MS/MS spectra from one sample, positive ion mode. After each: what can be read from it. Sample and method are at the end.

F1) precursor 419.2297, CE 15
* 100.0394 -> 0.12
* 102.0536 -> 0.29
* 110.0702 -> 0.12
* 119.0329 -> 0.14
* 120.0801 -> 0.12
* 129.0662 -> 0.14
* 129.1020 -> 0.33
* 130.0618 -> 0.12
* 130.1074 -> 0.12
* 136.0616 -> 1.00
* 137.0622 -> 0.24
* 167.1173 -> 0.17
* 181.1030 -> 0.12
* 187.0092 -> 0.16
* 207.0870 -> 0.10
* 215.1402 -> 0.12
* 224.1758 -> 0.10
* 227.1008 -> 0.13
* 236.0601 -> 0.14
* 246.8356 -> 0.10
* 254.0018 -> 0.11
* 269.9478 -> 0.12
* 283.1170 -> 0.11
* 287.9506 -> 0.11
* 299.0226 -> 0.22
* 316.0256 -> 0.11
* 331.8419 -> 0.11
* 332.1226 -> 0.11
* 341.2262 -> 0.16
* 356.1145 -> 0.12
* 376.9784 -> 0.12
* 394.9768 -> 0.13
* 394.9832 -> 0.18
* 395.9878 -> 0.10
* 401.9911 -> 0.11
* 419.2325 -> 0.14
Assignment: By mass alone: 120.0801 C8H10N+, 100.0394 C4H6NO2+. The spectrum may be mixed. Elutes at 7.3 min.

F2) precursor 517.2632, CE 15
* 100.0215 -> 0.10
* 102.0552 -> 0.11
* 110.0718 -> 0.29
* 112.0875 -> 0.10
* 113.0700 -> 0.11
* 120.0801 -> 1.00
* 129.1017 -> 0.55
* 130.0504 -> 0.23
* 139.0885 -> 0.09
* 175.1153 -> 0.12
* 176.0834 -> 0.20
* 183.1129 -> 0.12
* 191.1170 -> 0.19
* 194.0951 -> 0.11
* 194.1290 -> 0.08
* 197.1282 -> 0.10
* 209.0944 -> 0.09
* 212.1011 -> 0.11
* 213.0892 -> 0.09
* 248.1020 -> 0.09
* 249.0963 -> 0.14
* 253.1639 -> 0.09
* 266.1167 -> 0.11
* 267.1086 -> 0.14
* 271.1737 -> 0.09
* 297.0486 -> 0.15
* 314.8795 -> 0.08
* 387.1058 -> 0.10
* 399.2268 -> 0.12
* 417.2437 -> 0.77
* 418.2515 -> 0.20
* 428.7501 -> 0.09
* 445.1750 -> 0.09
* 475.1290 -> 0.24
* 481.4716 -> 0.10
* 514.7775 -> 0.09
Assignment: Likely multiply charged ion. Another ion of the same compound would help confirm this. The spectrum may be mixed. Elutes at 7.3 min.

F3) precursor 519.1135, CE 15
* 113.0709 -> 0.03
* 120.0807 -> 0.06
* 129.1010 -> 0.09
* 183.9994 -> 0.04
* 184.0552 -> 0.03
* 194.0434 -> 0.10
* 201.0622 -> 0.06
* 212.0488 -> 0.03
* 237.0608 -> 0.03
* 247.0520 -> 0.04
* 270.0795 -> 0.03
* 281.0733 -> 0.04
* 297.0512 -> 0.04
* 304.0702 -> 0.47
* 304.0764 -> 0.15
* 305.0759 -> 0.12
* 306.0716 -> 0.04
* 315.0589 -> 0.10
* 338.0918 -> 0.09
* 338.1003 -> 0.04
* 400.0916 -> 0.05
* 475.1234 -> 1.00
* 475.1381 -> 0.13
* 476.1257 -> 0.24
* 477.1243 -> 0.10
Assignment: Likely iron adduct ion: FeC18H29N3O11+. The spectrum may be mixed. Elutes at 7.4 min.

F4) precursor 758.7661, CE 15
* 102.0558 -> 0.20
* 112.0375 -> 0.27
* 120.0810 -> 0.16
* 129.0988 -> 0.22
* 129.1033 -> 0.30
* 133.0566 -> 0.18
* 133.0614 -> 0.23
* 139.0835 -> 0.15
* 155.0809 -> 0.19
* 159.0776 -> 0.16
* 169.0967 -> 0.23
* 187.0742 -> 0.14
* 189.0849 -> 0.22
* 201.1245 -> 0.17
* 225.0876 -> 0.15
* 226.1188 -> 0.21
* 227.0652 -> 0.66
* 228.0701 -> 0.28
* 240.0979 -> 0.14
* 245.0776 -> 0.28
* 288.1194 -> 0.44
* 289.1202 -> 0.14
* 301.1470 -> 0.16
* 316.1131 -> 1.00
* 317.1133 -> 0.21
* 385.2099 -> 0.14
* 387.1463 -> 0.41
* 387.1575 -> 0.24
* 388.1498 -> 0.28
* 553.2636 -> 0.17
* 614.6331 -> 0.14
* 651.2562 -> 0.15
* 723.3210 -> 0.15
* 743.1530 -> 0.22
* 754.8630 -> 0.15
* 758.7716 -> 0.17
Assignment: By mass alone: 120.0810 C8H10N+, 102.0558 C4H8NO2+. Possible markers: 120.0810 (phenylalanine immonium). The spectrum may be mixed. Elutes at 7.5 min.

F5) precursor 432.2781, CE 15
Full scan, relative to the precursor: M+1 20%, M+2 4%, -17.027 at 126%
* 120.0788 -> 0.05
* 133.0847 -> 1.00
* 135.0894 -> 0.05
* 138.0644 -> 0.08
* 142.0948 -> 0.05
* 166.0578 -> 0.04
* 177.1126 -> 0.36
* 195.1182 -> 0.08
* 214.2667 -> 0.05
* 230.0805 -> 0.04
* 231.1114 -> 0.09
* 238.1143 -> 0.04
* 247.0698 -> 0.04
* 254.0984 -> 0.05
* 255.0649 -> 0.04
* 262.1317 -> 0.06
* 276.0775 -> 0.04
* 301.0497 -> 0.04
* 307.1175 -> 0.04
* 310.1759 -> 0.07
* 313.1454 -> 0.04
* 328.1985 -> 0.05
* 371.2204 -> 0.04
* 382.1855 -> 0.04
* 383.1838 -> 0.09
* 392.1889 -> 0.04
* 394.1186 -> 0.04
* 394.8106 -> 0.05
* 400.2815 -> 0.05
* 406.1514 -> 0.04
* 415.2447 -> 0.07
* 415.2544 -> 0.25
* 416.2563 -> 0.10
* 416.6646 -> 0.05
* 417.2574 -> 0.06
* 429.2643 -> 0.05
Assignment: Tentative composition C18H42NO10+. Elutes at 7.6 min.

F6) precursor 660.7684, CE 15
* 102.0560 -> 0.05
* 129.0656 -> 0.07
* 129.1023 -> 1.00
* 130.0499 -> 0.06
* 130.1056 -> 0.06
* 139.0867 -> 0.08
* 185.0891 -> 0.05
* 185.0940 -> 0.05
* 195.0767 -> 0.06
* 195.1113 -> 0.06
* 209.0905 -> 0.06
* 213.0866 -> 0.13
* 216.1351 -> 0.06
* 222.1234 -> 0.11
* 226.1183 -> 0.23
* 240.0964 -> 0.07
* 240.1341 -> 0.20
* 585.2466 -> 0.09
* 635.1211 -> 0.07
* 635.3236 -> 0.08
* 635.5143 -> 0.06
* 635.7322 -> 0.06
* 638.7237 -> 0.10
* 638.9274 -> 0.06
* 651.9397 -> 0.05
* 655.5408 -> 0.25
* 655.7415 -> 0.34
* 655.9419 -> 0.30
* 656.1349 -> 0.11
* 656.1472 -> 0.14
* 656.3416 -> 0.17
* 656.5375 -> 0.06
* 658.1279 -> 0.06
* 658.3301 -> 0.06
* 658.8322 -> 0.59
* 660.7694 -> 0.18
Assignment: By mass alone: 130.0499 C5H8NO3+, 129.0656 C5H9N2O2+. The spectrum may be mixed. Elutes at 7.6 min.

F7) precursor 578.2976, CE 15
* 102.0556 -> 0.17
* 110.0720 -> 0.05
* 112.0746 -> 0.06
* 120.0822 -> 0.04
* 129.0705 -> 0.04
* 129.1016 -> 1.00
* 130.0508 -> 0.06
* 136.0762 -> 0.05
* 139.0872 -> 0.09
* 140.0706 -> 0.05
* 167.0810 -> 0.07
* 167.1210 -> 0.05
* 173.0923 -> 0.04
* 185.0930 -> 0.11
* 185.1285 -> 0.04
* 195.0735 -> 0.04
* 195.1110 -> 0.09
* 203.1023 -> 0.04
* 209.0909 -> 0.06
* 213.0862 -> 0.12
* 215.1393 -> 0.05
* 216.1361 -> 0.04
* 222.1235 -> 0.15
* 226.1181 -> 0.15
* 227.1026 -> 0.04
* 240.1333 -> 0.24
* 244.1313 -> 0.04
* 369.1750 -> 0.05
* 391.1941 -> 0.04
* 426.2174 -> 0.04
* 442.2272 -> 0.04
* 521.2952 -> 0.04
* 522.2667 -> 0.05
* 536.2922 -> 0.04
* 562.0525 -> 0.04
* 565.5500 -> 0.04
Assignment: By mass alone: 139.0872 C7H11N2O+, 130.0508 C5H8NO3+, 102.0556 C4H8NO2+. The spectrum may be mixed. Elutes at 7.6 min.

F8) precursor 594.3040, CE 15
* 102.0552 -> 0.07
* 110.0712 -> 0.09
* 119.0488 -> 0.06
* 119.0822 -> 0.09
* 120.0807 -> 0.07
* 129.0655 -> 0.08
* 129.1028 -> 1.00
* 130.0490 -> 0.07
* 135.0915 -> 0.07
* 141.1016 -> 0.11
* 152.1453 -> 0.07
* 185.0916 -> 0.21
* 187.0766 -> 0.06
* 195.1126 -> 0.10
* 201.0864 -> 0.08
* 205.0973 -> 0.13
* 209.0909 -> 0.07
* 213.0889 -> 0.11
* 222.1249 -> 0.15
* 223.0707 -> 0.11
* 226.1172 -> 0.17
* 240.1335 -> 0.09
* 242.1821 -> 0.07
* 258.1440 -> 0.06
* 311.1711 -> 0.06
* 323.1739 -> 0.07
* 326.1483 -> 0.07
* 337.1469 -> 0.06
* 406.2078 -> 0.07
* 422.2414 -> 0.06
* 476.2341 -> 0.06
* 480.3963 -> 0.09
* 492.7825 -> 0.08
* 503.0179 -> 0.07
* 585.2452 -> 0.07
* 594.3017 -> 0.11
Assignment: By mass alone: 135.0915 C8H11N2+, 129.1028 C6H13N2O+, 129.0655 C5H9N2O2+, 120.0807 C8H10N+, 110.0712 C5H8N3+, 102.0552 C4H8NO2+. The spectrum may be mixed. Elutes at 7.7 min.

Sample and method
MS platform: Waters SYNAPT G2-S
